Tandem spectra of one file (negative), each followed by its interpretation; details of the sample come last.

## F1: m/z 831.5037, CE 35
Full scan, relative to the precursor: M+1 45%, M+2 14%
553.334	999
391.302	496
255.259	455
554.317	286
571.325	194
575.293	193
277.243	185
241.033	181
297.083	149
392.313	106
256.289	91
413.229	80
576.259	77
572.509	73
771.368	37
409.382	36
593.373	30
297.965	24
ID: Tentative composition C43H76O13P-. This scan alone may not settle the call. RT = 93.6 min

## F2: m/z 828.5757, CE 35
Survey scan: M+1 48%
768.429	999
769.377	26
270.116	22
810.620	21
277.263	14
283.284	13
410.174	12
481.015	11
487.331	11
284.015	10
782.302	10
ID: Tentative composition C45H83NO10P-. Some main peaks are unassigned, so the spectrum may be mixed. RT = 94.4 min

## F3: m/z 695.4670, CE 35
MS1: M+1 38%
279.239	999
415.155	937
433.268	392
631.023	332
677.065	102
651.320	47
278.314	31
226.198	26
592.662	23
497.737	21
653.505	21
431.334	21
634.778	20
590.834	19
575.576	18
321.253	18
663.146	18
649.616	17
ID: Tentative composition C39H68O8P-. Some main peaks are unassigned, so the spectrum may be mixed. RT = 94.4 min

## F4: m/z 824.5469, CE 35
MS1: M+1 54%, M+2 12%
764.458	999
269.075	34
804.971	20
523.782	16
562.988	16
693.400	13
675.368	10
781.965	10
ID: Tentative composition C45H79NO10P-. This scan alone may not settle the call. RT = 94.5 min

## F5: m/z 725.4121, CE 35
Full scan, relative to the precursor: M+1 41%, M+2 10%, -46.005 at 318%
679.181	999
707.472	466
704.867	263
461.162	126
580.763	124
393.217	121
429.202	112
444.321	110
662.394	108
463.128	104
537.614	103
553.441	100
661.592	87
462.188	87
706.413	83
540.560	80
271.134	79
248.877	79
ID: Tentative composition C38H61O13-. This scan alone may not settle the call. Some main peaks are unassigned, so the spectrum may be mixed. RT = 94.9 min

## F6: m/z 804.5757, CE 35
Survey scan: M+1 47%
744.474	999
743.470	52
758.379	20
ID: Tentative composition C43H83NO10P-. Some main peaks are unassigned, so the spectrum may be mixed. RT = 95.0 min

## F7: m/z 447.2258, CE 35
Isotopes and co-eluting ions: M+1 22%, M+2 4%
211.171	999	C13H23O2-
279.310	451
253.121	230
183.188	30
193.165	10
ID: Tentative composition C21H35O10-. This scan alone may not settle the call. RT = 95.2 min

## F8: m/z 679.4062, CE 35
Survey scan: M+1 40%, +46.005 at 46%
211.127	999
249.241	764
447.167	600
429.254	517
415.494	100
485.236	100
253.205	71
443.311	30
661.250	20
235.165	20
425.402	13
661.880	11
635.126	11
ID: Tentative composition C37H59O11-. This scan alone may not settle the call. Some main peaks are unassigned, so the spectrum may be mixed. RT = 95.3 min

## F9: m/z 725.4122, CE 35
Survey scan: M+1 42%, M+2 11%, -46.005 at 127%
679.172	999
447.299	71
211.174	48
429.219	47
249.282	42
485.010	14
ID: Tentative composition C38H61O13-. This scan alone may not settle the call. Some main peaks are unassigned, so the spectrum may be mixed. RT = 95.4 min

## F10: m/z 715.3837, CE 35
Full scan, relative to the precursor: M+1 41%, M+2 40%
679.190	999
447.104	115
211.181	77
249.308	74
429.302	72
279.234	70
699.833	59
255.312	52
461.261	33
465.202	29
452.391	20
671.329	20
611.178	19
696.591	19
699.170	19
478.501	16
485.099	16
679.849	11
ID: Tentative composition C37H60ClO11-. This ion alone may not settle the call. Some main peaks are unassigned, so the spectrum may be mixed. RT = 95.5 min

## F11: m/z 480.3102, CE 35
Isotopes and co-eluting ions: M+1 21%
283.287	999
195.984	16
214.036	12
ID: Tentatively the lipid LPE 18:0 (C23H48NO7P, [M-H]-). This scan alone may not settle the call. RT = 95.7 min

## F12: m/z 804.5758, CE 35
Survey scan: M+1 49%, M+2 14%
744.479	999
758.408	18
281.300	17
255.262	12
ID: Tentative composition C43H83NO10P-. Some main peaks are unassigned, so the spectrum may be mixed. RT = 95.7 min

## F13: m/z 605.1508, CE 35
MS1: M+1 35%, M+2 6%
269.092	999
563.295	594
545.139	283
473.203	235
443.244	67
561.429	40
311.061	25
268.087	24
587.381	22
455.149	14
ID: Tentative composition C28H29O15-. This scan alone may not settle the call. Some main peaks are unassigned, so the spectrum may be mixed. RT = 96.3 min

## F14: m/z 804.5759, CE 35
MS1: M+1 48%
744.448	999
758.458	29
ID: Tentative composition C43H83NO10P-. Some main peaks are unassigned, so the spectrum may be mixed. RT = 96.6 min

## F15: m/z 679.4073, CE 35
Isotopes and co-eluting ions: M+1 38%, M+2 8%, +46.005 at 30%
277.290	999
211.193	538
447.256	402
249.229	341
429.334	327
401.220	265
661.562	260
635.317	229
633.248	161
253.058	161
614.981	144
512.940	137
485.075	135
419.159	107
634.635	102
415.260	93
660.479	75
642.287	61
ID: Candidate ion formulas, none certain: C38H55N4O7- (score 0.08, explains 62%). RT = 96.6 min

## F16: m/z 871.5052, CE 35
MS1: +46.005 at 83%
591.340	999	C29H51O12-
397.206	778	C17H33O10-
659.140	389
379.157	357	C23H23O5-
677.336	325
609.426	287
828.038	81
853.258	77
676.663	76
521.602	72
608.635	65
415.240	61
561.140	60
567.412	48	C29H59O10-
835.375	44
812.067	42
809.824	38
593.369	29
ID: Tentative composition C45H75O16-. RT = 96.7 min.
Structure candidates for C45H76O16 [M-H]-, most likely first: semduramicin, COC1CCC(OC2CC(C3OC(C)(O)C(C)CC3C)OC2C2(C)CCC(C3(C)CCC4(CC(O)C(C)C(C(C)C5OC(O)(CC(=O)O)C(C)C(O)C5OC)O4)O3)O2)OC1C (46%) | not listed (54%)

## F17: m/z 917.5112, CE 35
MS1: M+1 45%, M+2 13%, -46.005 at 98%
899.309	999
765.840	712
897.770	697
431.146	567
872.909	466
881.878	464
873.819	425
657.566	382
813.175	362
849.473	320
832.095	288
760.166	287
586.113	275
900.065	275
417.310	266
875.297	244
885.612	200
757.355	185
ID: Tentative composition C46H77O18-. This scan alone may not settle the call. Some main peaks are unassigned, so the spectrum may be mixed. RT = 96.8 min

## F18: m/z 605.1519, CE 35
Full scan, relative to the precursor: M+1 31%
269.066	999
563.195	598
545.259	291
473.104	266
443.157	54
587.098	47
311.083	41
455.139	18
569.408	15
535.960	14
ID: Tentative composition C28H29O15-. This scan alone may not settle the call. Some main peaks are unassigned, so the spectrum may be mixed. RT = 96.9 min

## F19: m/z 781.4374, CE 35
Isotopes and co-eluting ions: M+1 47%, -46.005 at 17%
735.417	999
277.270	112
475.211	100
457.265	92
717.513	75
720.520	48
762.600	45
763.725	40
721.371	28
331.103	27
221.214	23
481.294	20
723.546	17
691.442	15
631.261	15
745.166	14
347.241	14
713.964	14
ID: Tentative composition C41H65O14-. This scan alone may not settle the call. Some main peaks are unassigned, so the spectrum may be mixed. RT = 97.4 min

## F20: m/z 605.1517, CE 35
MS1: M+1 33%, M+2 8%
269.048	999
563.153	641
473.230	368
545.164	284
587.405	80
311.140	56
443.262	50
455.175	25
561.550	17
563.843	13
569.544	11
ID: Tentative composition C28H29O15-. This scan alone may not settle the call. Some main peaks are unassigned, so the spectrum may be mixed. RT = 97.5 min

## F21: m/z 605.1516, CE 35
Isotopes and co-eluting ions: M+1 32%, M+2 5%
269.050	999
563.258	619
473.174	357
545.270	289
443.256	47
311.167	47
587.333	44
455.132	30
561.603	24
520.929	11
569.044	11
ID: Tentative composition C28H29O15-. This scan alone may not settle the call. Some main peaks are unassigned, so the spectrum may be mixed. RT = 98.1 min

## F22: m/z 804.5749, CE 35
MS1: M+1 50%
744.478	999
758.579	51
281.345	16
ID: Composition C43H83NO10P-; not identified further. Some main peaks are unassigned, so the spectrum may be mixed. RT = 98.2 min

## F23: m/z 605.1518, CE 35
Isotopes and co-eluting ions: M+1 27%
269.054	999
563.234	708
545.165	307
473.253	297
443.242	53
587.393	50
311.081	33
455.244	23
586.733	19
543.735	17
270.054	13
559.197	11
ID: Tentative composition C28H29O15-. This scan alone may not settle the call. Some main peaks are unassigned, so the spectrum may be mixed. RT = 98.7 min

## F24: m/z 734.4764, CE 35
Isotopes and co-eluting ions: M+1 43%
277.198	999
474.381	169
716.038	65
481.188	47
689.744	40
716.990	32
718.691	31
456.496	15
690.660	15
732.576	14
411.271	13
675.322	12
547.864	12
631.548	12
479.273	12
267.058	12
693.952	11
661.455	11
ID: Tentative composition C41H69NO8P-. This scan alone may not settle the call. RT = 98.7 min

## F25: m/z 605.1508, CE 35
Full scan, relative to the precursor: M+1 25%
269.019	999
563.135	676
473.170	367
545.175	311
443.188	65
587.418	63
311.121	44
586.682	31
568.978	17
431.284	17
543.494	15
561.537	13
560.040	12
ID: Tentative composition C28H29O15-. This scan alone may not settle the call. Some main peaks are unassigned, so the spectrum may be mixed. RT = 99.2 min

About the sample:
Listed for the study as a whole: Petroselinum crispum, blank sample
Mass spectrometer: LTQ-FT (Thermo Fisher Scientific)
This injection: organism: Petroselinum crispum; treatment: greenhouse grown, 34S labeled; cultivar: Paramount; tissue: shoot
Dataset: LC-MS analysis of parsley
Repository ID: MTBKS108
